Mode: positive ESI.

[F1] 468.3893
- Strong (> 30 %): 89.060, 133.086
- Medium (5–30 %): 85.102 [C6H13+], 177.112, 257.247 [C16H33O2+], 283.174, 302.060, 451.364 [C24H51O7+ loss of NH3]
- Weak (≤ 5 %): 107.071 [C4H11O3+], 301.274
Result: Ion C24H54NO7+, likely [M+NH4]+ of C24H50O7; structure open. Likely class: Organooxygen compounds. Elutes at 10.9 min.
Chance of each structure for C24H50O7 [M+NH4]+: Hexaethylene glycol monododecyl ether, CCCCCCCCCCCCOCCOCCOCCOCCOCCOCCO: 38%; CCCCCCCCCCC(C)OCCOCCOCCOCCOCCOCCO (in silico): 5%; not listed: 57%

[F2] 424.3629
- Strong (> 30 %): 89.060, 133.086
- Medium (5–30 %): 85.102 [C6H13+], 177.112, 239.149 [C10H23O6+], 407.337 [C22H47O6+ loss of NH3]
- Weak (≤ 5 %): 257.248
Result: Likely Laureth-5, CCCCCCCCCCCCOCCOCCOCCOCCOCCO or a close isomer (C22H46O6, [M+NH4]+). Likely class: Organooxygen compounds. Elutes at 10.9 min.
Chance of each structure for C22H46O6 [M+NH4]+: Laureth-5, CCCCCCCCCCCCOCCOCCOCCOCCOCCO: 82%; not listed: 18%

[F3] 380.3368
- Strong (> 30 %): 89.060, 133.086, 195.123 [C8H19O5+], 363.311 [C20H43O5+ loss of NH3]
- Medium (5–30 %): 85.102 [C6H13+], 107.071 [C4H11O3+], 151.097 [C6H15O4+], 177.112, 251.047, 339.158
Result: Likely 3,6,9,12-Tetraoxatetracosan-1-ol, CCCCCCCCCCCCOCCOCCOCCOCCO or a close isomer (C20H42O5, [M+NH4]+). Elutes at 10.9 min.
Chance of each structure for C20H42O5 [M+NH4]+: 3,6,9,12-Tetraoxatetracosan-1-ol, CCCCCCCCCCCCOCCOCCOCCOCCO: 83%; 2-[2-[2-[2-(3-methylundecoxy)ethoxy]ethoxy]ethoxy]ethanol, CCCCCCCCC(C)CCOCCOCCOCCOCCO: 6%; not listed: 11%

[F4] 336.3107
- Strong (> 30 %): 89.060, 151.097 [C6H15O4+]
- Medium (5–30 %): 81.070 [C6H9+], 85.102 [C6H13+], 95.086 [C7H11+], 97.102 [C7H13+], 107.071 [C4H11O3+], 133.086, 319.283
- Weak (≤ 5 %): 83.086 [C6H11+]
Result: Likely Triethylene Glycol Monododecyl Ether, CCCCCCCCCCCCOCCOCCOCCO or a close isomer (C18H38O4, [M+NH4]+). Elutes at 10.9 min.
Chance of each structure for C18H38O4 [M+NH4]+: Triethylene Glycol Monododecyl Ether, CCCCCCCCCCCCOCCOCCOCCO: 72%; 2-[2-[2-(10-methylundecoxy)ethoxy]ethoxy]ethanol, CC(C)CCCCCCCCCOCCOCCOCCO: 6%; 2-[2-[2-(3-methylundecoxy)ethoxy]ethoxy]ethanol, CCCCCCCCC(C)CCOCCOCCOCCO: 5%; 2-[2-[2-(9-methylundecoxy)ethoxy]ethoxy]ethanol, CCC(C)CCCCCCCCOCCOCCOCCO: 4%; 2-[2-[2-(5-methylundecoxy)ethoxy]ethoxy]ethanol, CCCCCCC(C)CCCCOCCOCCOCCO: 3%; not listed: 10%

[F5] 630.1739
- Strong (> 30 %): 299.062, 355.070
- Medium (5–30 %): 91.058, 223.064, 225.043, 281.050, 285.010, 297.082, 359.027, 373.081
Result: Reads as siloxane background ion. Elutes at 11.0 min.

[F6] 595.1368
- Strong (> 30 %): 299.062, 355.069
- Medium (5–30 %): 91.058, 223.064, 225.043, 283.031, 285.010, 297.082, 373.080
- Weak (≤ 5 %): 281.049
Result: Reads as siloxane background ion. Elutes at 11.0 min.

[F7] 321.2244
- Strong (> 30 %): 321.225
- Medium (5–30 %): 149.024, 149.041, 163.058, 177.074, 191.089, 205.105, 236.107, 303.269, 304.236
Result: No formula scored well. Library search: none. Elutes at 11.0 min.

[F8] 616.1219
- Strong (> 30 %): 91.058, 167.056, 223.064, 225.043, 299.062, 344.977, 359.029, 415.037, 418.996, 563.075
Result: Reads as siloxane background ion. Elutes at 11.1 min.

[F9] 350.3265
- Strong (> 30 %): 89.060, 151.097 [C6H15O4+]
- Medium (5–30 %): 85.102 [C6H13+], 107.071 [C4H11O3+], 133.086, 305.249, 333.300 [C19H41O4+ loss of NH3]
Result: Tentatively 2-[2-(2-tridecoxyethoxy)ethoxy]ethanol, CCCCCCCCCCCCCOCCOCCOCCO or a related isomer (C19H40O4, [M+NH4]+). Elutes at 11.1 min.
Chance of each structure for C19H40O4 [M+NH4]+: 2-[2-(2-tridecoxyethoxy)ethoxy]ethanol, CCCCCCCCCCCCCOCCOCCOCCO: 55%; 2-[2-[2-(11-methyldodecoxy)ethoxy]ethoxy]ethanol, CC(C)CCCCCCCCCCOCCOCCOCCO: 7%; not listed: 38%

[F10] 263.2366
- Strong (> 30 %): 85.102 [C6H13+], 123.081 [C8H11O+], 248.143, 263.237 [C18H31O+ precursor]
- Medium (5–30 %): 95.050 [C6H7O+], 179.180 [C13H23+ loss of C5H8O], 207.175 [C14H23O+ loss of C4H8], 234.128
- Weak (≤ 5 %): 121.066 [C8H9O+], 193.159 [C13H21O+ loss of C5H10]
Result: Best ion formula, uncertain: C18H31O+. Elutes at 11.2 min.

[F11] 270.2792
- Strong (> 30 %): 270.279 [C17H36NO+ precursor]
- Medium (5–30 %): 158.154 [C9H20NO+]
Result: Ion C17H36NO+, likely [M+H]+ of C17H35NO; structure open. Elutes at 11.2 min.

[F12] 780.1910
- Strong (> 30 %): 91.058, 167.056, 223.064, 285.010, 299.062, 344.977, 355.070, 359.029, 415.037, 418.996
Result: Reads as siloxane background ion. Elutes at 11.3 min.

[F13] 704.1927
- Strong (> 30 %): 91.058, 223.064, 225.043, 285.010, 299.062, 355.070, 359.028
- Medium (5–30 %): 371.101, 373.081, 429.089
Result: Reads as siloxane background ion. Elutes at 11.3 min.

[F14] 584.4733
- Strong (> 30 %): 89.060 [C4H9O2+], 133.086 [C6H13O3+]
- Medium (5–30 %): 85.102 [C6H13+], 117.091 [C6H13O2+], 177.112 [C8H17O4+], 285.278, 371.229 [C16H35O9+], 567.445
- Weak (≤ 5 %): 97.102 [C7H13+]
Result: Tentatively CCCCCCCCCCCCCCOCCOCCOCCOCCOCCOCCOCCOCCO or a related isomer (C30H62O9, [M+NH4]+). Elutes at 11.3 min.
Chance of each structure for C30H62O9 [M+NH4]+: CCCCCCCCCCCCCCOCCOCCOCCOCCOCCOCCOCCOCCO: 64%; not listed: 36%

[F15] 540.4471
- Strong (> 30 %): 89.060, 133.086
- Medium (5–30 %): 85.102 [C6H13+], 97.102 [C7H13+], 177.112, 285.280 [C18H37O2+], 327.202 [C14H31O8+], 523.423 [C28H59O8+ loss of NH3]
- Weak (≤ 5 %): 87.045 [C4H7O2+]
Result: Tentatively CCCCCCCCCCCCCCOCCOCCOCCOCCOCCOCCOCCO or a related isomer (C28H58O8, [M+NH4]+). Likely class: Organooxygen compounds. Elutes at 11.3 min.
Chance of each structure for C28H58O8 [M+NH4]+: CCCCCCCCCCCCCCOCCOCCOCCOCCOCCOCCOCCO: 52%; not listed: 48%

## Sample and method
Source given for the study: environmental samples
MS platform: Q Exactive
Setting: surface seawater, pier
Method: acidic mobile phase
Material: seawater dissolved organic matter
Title: 2D-DOM I
Keywords: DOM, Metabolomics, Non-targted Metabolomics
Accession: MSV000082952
